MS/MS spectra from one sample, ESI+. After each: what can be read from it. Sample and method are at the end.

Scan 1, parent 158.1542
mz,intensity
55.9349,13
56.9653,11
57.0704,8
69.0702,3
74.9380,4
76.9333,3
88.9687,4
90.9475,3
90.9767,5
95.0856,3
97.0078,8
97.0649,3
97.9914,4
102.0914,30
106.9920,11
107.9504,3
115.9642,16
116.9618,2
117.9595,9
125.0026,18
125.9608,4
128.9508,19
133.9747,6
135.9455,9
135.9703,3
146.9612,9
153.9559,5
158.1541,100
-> Likely formula C9H19NO ([M+H]+, ion C9H20NO+). Observed at 239 s.

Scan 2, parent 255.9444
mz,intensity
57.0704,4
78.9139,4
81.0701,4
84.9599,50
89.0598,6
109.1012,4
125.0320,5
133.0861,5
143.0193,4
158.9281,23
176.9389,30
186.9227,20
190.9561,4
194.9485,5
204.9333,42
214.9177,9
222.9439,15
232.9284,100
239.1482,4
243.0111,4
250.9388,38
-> Likely inorganic or metal-containing ion. Observed at 241 s.

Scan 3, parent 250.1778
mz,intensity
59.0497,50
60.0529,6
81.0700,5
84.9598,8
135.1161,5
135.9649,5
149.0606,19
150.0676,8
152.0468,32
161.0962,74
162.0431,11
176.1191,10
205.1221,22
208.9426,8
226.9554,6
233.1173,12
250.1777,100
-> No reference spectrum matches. Formula: undetermined. Small ions: 81.0700 C6H9+, 59.0497 C3H7O+. Observed at 241 s.

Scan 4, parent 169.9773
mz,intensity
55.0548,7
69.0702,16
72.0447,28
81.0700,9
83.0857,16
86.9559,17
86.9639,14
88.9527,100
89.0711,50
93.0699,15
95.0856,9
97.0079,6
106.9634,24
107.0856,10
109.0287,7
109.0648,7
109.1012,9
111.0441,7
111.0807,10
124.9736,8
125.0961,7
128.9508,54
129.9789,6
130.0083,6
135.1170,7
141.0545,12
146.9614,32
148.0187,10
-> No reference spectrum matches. Formula: undetermined. Observed at 242 s.

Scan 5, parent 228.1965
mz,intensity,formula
55.0549,18,C4H7+
57.0704,11,C4H9+
67.0546,29,C5H7+
69.0702,31,C5H9+
81.0701,44,C6H9+
83.0858,41,C6H11+
84.9598,47,
90.9767,82,
95.0856,100,C7H11+
97.1011,27,C7H13+
102.9703,12,
109.1014,59,C8H13+
111.0809,9,C7H11O+
119.0856,21,C9H11+
119.9754,19,
133.1011,25,C10H13+ loss of C3H13NO2
135.0444,10,
143.9968,19,
159.0078,41,
162.0078,12,
163.9403,25,
163.9649,20,
175.1483,73,C13H19+ loss of 2 H2O + NH3
177.0178,39,
181.9510,18,
187.0025,54,
193.1588,29,C13H21O+ loss of H2O + NH3
212.0660,20,
-> Best ion formula, uncertain: C13H26NO2+. Observed at 244 s.

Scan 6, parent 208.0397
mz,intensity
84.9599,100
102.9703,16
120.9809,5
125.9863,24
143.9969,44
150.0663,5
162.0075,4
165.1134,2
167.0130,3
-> Probably not a sample metabolite as such: calcium adduct ion, CaC7H10N3O2+. Observed at 246 s.

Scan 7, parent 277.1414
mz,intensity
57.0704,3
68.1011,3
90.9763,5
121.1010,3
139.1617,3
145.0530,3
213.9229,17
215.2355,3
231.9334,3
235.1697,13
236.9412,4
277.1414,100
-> Ion formula C14H22NaO4+; adduct and structure open. Another ion of the same compound would help confirm this. Observed at 250 s.

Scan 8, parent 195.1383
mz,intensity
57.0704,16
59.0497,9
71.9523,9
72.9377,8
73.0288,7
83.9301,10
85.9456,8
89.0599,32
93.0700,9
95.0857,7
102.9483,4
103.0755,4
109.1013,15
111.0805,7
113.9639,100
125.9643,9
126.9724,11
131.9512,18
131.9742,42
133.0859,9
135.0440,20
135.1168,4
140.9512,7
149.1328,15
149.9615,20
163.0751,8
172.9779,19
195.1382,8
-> Likely formula C12H18O2 ([M+H]+, ion C12H19O2+). Much of the strong signal is not assigned to this ion. Observed at 250 s.

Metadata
Mass spectrometer: Q Exactive
Material: food
Run type: medium control
Treatment: prebiotic diet (GOS and PDX)
Study: ONR RatStudy
Keywords: Sleep Deprivation
Repository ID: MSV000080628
